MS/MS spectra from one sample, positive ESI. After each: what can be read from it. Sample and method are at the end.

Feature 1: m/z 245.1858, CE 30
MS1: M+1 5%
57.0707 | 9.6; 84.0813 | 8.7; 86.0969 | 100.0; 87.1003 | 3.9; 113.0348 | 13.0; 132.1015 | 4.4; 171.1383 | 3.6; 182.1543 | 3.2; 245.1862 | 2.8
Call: Tentatively H-Leu-Ile-OH, CCC(C)C(NC(=O)C(N)CC(C)C)C(=O)O or a related isomer (C12H24N2O3, [M+H]+). Confidence 0.50. tR 7.7 min.
Assigned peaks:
  245.1862 C12H25N2O3+ (precursor)
  132.1015 C6H14NO2+ (C6H11NO lost)
  113.0348 C4H5N2O2+ (C8H20O lost)
  86.0969 C5H12N+ (C7H13NO3 lost)
  84.0813 C5H10N+ (C7H15NO3 lost)
  57.0707 C4H9+ (C8H16N2O3 lost)
Candidates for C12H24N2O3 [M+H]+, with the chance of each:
  Isoleucylisoleucine, CCC(C)C(N)C(=O)NC(C(=O)O)C(C)CC, p=0.06
  Leucylleucine, CC(C)CC(N)C(=O)NC(CC(C)C)C(=O)O, p=0.05
  H-Leu-Ile-OH, CCC(C)C(NC(=O)C(N)CC(C)C)C(=O)O, p=0.05
  H-Ile-Leu-OH, CCC(C)C(N)C(=O)NC(CC(C)C)C(=O)O, p=0.04
  something else, p=0.80

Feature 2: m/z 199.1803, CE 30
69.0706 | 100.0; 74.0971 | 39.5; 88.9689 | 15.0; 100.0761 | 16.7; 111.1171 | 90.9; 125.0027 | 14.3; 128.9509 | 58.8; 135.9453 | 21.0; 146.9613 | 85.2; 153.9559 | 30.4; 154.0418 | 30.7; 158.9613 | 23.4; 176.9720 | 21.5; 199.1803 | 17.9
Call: Likely formula C11H22N2O ([M+H]+, ion C11H23N2O+). Some main peaks are unassigned, so the spectrum may be mixed. The spectrum may be mixed. tR 7.7 min.

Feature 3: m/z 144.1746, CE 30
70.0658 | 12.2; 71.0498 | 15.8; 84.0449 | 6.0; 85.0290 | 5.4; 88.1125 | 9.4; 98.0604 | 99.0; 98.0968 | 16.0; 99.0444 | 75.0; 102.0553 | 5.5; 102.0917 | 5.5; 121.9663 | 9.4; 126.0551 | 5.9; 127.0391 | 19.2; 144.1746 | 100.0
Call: Best ion formula, uncertain: C9H22N+. Some main peaks are unassigned, so the spectrum may be mixed. The spectrum may be mixed. tR 7.7 min.

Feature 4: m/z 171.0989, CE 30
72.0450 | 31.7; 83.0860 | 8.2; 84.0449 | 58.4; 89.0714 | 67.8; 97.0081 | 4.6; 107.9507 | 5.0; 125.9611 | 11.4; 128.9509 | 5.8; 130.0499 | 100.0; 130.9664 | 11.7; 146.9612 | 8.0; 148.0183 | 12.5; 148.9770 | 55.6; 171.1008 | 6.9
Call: Formula: undetermined. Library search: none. The spectrum may be mixed. tR 7.7 min.

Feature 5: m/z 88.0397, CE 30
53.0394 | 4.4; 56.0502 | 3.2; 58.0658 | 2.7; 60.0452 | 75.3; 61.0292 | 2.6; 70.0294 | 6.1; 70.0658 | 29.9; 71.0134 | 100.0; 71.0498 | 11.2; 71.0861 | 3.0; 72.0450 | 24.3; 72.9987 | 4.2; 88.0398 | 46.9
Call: Likely formula C3H5NO2 ([M+H]+, ion C3H6NO2+). Confidence 0.78. The spectrum may be mixed. tR 7.7 min.
Assigned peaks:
  88.0398 C3H6NO2+ (precursor)
  71.0134 C3H3O2+ (NH3 lost)
  70.0294 C3H4NO+ (H2O lost)
  60.0452 C2H6NO+ (CO lost)
Candidates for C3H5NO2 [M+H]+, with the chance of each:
  3-oxopropanamide, NC(=O)CC=O, p=0.26
  something else, p=0.74

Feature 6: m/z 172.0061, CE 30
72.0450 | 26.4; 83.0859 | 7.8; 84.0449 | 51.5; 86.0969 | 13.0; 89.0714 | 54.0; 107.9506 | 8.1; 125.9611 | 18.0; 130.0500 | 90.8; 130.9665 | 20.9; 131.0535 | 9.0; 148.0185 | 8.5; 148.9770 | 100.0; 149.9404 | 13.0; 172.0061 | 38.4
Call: Fragments with one fitting formula: 84.0449 C4H6NO+. Often a marker: 84.0449 (glutamate or glutamine fragment); isomers are possible. Formula: undetermined. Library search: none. The spectrum may be mixed. tR 7.7 min.

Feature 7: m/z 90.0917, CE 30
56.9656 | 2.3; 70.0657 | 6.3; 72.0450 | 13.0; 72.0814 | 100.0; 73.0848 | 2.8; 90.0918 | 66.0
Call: Tentatively Dimethylethanolamine, CN(C)CCO or a related isomer (C4H11NO, [M+H]+). Class: Organonitrogen compounds. Confidence 0.50. The spectrum may be mixed. tR 7.8 min.
Assigned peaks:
  90.0918 C4H12NO+ (precursor)
  72.0814 C4H10N+ (H2O lost)
Candidates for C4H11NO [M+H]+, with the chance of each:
  Dimethylethanolamine, CN(C)CCO, p=0.47
  something else, p=0.53

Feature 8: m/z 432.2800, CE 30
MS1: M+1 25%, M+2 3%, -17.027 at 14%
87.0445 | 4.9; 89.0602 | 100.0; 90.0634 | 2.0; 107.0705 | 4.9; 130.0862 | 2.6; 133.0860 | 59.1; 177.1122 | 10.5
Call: Likely Nonaethylene glycol, OCCOCCOCCOCCOCCOCCOCCOCCOCCO (C18H38O10, [M+NH4]+). Class: Organooxygen compounds. Confidence 0.87. tR 7.8 min.
Assigned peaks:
  177.1122 C8H17O4+
  133.0860 C6H13O3+
  107.0705 C4H11O3+
  89.0602 C4H9O2+
  87.0445 C4H7O2+
Candidates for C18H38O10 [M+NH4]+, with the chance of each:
  Nonaethylene glycol, OCCOCCOCCOCCOCCOCCOCCOCCOCCO, p=0.87
  something else, p=0.13

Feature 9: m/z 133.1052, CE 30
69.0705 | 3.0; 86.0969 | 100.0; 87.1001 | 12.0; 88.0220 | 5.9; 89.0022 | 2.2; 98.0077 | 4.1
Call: Tentatively Leucine, CC(C)CC(N)C(=O)O or a related isomer (C6H13NO2, [M+H]+). The selected precursor is its M+1 isotope peak. Confidence 0.59. tR 7.8 min.

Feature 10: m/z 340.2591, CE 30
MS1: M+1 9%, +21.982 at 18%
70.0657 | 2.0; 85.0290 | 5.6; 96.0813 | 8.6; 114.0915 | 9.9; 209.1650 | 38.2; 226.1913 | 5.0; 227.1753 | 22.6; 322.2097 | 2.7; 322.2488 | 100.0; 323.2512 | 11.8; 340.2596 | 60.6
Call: Likely O=C1CCCCCNC(=O)CCCCCNC(=O)CCCCCN1 (C18H33N3O3, [M+H]+). Class: Lactams. Confidence 0.75. tR 7.8 min.
Assigned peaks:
  340.2596 C18H34N3O3+ (precursor)
  322.2488 C18H32N3O2+ (H2O lost)
  227.1753 C12H23N2O2+ (C6H11NO lost)
  226.1913 C12H24N3O+ (C6H10O2 lost)
  209.1650 C12H21N2O+ (C6H13NO2 lost)
  114.0915 C6H12NO+
  96.0813 C6H10N+
  85.0290 C4H5O2+
Candidates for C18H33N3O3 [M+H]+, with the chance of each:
  O=C1CCCCCNC(=O)CCCCCNC(=O)CCCCCN1, p=0.75
  something else, p=0.25

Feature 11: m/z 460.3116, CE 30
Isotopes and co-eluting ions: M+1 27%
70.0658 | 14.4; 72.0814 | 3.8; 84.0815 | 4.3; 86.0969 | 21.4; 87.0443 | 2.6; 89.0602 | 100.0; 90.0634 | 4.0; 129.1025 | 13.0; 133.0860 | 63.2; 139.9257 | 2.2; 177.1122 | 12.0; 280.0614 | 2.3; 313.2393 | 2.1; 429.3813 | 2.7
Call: Best ion formula, uncertain: C20H46NO10+. Confidence 0.88. tR 7.8 min.
Assigned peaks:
  177.1122 C8H17O4+
  133.0860 C6H13O3+
  89.0602 C4H9O2+

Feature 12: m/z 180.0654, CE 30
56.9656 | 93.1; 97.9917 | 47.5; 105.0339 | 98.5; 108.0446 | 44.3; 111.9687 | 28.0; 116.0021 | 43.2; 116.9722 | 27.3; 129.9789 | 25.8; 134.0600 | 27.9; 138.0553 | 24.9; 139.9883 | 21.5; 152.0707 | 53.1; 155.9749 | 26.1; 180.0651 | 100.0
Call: Likely formula C9H9NO3 ([M+H]+, ion C9H10NO3+). The spectrum may be mixed. tR 7.8 min.

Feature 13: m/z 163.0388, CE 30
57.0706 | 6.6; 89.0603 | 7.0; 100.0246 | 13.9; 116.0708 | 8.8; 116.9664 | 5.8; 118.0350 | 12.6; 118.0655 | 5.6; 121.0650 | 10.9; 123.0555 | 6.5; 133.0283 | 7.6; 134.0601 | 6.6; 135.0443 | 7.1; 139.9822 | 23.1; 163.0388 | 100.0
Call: Mass differences fit CO to 135.0443, CH2O to 133.0283. Fragments with one fitting formula: 116.0708 C5H10NO2+, 89.0603 C4H9O2+. Often a marker: 89.0603 (polyethylene glycol unit); isomers are possible. Formula: undetermined. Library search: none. The spectrum may be mixed. tR 7.8 min.

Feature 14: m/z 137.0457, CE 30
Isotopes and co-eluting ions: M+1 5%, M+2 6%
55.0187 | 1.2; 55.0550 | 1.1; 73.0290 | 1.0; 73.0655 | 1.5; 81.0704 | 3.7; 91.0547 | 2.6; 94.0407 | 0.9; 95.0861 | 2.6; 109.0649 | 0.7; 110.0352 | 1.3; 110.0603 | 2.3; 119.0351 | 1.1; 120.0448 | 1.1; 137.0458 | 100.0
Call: Composition C5H5N4O+; not identified further. tR 7.8 min.

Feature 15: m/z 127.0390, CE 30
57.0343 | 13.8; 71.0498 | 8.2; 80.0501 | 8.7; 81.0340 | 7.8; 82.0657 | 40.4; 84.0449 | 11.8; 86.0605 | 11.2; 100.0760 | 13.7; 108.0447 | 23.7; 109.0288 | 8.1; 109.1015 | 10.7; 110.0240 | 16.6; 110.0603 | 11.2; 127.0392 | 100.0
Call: Fragments with one fitting formula: 109.0288 C6H5O2+, 81.0340 C5H5O+, 71.0498 C4H7O+. Formula: undetermined. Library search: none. The spectrum may be mixed. tR 7.8 min.

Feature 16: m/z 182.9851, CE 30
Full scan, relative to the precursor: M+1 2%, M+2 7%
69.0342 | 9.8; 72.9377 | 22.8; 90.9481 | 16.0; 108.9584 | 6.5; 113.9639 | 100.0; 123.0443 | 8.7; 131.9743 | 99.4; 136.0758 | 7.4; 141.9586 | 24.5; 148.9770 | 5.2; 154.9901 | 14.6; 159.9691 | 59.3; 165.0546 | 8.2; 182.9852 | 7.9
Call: Likely inorganic or metal-containing ion. Confidence 0.80. tR 7.8 min.

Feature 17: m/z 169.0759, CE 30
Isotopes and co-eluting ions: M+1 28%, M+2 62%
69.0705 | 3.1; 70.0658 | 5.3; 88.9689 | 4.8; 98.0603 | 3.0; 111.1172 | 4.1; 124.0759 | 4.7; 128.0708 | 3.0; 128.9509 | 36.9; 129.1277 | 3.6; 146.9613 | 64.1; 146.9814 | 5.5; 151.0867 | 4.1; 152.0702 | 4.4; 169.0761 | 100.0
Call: Best ion formula, uncertain: C11H9N2+. This spectrum alone may not be enough to confirm it. tR 7.8 min.

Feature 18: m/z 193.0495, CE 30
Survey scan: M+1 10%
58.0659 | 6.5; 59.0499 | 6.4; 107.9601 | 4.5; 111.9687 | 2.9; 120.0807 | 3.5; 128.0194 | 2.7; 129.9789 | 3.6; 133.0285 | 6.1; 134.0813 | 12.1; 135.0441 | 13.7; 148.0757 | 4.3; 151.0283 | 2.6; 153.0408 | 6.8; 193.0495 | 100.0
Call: Mass differences fit C2H4O2 to 133.0285. Formula: undetermined. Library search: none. tR 7.8 min.

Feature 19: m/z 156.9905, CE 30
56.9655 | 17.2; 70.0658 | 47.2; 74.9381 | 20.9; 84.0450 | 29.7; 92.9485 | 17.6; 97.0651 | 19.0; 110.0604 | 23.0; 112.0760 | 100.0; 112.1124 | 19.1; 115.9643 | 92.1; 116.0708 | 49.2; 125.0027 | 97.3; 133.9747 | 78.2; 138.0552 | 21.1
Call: Formula: undetermined. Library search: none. tR 7.8 min.

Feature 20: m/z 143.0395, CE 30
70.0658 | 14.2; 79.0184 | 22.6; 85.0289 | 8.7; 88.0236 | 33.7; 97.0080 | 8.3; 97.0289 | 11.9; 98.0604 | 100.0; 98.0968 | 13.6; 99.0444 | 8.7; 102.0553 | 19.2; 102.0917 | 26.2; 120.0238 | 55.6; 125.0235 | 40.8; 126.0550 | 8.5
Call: Fragments with one fitting formula: 98.0604 C5H8NO+, 70.0658 C4H8N+. Formula: undetermined. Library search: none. The spectrum may be mixed. tR 7.8 min.

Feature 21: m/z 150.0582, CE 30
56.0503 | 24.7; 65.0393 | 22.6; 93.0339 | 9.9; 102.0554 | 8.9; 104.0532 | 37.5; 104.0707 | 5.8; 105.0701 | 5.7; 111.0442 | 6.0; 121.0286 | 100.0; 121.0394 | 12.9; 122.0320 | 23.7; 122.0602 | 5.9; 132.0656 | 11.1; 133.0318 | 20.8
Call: Mass differences fit CH2O2 to 104.0532. Fragments with one fitting formula: 104.0707 C4H10NO2+, 102.0554 C4H8NO2+. Formula: undetermined. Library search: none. The spectrum may be mixed. tR 7.8 min.

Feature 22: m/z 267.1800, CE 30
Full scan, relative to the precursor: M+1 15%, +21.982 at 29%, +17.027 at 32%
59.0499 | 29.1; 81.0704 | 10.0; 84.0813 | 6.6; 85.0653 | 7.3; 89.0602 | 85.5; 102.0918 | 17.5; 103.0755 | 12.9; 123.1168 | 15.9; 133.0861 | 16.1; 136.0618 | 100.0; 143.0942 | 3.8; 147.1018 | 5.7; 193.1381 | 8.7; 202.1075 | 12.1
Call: Likely formula C12H26O6 ([M+H]+, ion C12H27O6+). Confidence 0.97. tR 7.8 min.
Assigned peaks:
  147.1018 C7H15O3+ (C5H12O3 lost)
  133.0861 C6H13O3+ (C6H14O3 lost)
  123.1168 C9H15+ (C3H12O6 lost)
  103.0755 C5H11O2+ (C7H16O4 lost)
  89.0602 C4H9O2+ (C8H18O4 lost)
  85.0653 C5H9O+ (C7H18O5 lost)
  81.0704 C6H9+ (C6H18O6 lost)
  59.0499 C3H7O+

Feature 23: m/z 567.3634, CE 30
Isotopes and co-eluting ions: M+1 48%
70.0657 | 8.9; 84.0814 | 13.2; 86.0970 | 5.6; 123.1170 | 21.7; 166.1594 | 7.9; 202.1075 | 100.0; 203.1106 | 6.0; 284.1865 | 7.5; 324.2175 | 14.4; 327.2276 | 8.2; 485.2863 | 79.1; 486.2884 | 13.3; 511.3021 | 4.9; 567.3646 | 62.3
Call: Likely formula C30H50N2O8 ([M+H]+, ion C30H51N2O8+). Confidence 0.73. tR 7.8 min.
Assigned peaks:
  567.3646 C30H51N2O8+ (precursor)
  511.3021 C26H43N2O8+ (C4H8 lost)
  485.2863 C24H41N2O8+ (C6H10 lost)
  327.2276 C17H31N2O4+
  324.2175 C18H30NO4+
  284.1865 C15H26NO4+
  202.1075 C9H16NO4+
  166.1594 C11H20N+
  123.1170 C9H15+
  86.0970 C5H12N+
  84.0814 C5H10N+
  70.0657 C4H8N+

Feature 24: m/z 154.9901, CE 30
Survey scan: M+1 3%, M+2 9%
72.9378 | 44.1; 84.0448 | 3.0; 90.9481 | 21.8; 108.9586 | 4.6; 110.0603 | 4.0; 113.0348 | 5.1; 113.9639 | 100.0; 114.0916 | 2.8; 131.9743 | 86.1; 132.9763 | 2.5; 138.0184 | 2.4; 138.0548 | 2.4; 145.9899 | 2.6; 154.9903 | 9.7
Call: Likely inorganic or metal-containing ion. Confidence 0.80. tR 7.8 min.

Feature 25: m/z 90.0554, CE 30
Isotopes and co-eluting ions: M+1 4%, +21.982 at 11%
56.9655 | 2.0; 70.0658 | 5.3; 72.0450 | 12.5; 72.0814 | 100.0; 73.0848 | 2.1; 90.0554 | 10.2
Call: Composition C3H8NO2+; not identified further. Some main peaks are unassigned, so the spectrum may be mixed. tR 7.8 min.

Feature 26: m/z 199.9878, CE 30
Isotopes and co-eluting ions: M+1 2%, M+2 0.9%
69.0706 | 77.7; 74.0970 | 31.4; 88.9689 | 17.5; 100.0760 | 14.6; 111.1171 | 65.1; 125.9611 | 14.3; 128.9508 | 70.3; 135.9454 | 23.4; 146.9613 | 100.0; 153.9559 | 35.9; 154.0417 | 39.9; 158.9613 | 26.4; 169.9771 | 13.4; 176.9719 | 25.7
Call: Reads as iron adduct ion (FeC5H8N2O3+). Confidence 0.96. tR 7.8 min.

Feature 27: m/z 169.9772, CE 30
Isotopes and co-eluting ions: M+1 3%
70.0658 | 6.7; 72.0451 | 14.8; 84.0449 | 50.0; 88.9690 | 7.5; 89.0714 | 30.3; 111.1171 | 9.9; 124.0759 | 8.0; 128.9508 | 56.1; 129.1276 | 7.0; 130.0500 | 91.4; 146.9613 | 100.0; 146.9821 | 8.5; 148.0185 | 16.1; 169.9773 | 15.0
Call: Reads as iron adduct ion (FeC4H6N2O2+). Confidence 0.97. tR 7.8 min.

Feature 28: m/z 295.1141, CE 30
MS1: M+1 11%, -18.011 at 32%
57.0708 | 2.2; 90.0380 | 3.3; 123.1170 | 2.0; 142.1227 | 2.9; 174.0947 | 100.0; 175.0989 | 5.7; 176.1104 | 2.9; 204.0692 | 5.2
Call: Candidate ion formulas, none certain: C11H23N2O3S2+, score 0.64. The first would be C11H22N2O3S2 as [M+H]+. Under C11H23N2O3S2+: main product ions: 204.0692 C8H14NO3S+, 174.0947 C8H16NOS+. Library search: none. tR 7.8 min.

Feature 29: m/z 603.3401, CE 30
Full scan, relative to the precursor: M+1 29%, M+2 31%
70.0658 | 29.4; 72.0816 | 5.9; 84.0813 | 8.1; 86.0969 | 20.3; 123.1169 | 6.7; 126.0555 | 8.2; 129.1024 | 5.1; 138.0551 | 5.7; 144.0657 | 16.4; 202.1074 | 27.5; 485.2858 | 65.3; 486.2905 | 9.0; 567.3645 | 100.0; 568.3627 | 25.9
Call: Mass differences fit HCl to 567.3645. Fragments with one fitting formula: 144.0657 C6H10NO3+, 138.0551 C7H8NO2+, 129.1024 C6H13N2O+, 126.0555 C6H8NO2+, 123.1169 C9H15+, 86.0969 C5H12N+, 84.0813 C5H10N+, 70.0658 C4H8N+. Often a marker: 86.0969 (leucine or isoleucine immonium), 70.0658 (proline immonium); isomers are possible. Formula: undetermined. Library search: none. tR 7.8 min.

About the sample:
Organism or sample type: Mus musculus
Instrument: Thermo Q Exactive Orbitrap
Sample metadata: time: day 21 after surgery; strain: C57BL/6; treatment: sham surgery; material: kidney; method: positive mode; chromatography: Reversed phase; ACQUITY UPLC® HSS T3 column
Dataset: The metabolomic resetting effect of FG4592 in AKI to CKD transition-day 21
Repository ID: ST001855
